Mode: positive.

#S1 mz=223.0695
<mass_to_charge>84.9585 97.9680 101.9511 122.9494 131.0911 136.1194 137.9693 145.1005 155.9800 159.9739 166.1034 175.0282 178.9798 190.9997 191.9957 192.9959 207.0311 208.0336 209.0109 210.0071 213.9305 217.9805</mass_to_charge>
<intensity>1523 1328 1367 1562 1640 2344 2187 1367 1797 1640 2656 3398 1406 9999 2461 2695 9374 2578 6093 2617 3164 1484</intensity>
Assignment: No confident formula. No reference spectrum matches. Retention 273 s.

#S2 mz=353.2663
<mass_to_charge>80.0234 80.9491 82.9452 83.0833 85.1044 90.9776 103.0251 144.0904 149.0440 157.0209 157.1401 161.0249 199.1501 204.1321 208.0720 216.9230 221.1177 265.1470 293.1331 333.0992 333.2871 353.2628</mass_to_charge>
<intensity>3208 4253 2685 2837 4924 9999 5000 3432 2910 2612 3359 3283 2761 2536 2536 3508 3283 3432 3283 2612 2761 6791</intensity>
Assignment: Low-mass fragments fit 80.0234 C3H2N3+. No confident formula. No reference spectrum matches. Retention 414 s.

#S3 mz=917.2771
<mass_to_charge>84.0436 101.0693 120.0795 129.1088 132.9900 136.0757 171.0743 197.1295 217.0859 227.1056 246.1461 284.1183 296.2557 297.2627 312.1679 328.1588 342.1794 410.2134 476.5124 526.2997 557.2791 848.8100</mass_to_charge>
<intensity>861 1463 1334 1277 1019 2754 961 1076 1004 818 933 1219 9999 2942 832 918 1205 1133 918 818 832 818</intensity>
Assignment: Low-mass fragments fit 84.0436 C4H6NO+. No confident formula. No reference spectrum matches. Retention 261 s.

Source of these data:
Acquired on: maXis
Method: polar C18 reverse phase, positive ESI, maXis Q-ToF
Run type: blank
Study: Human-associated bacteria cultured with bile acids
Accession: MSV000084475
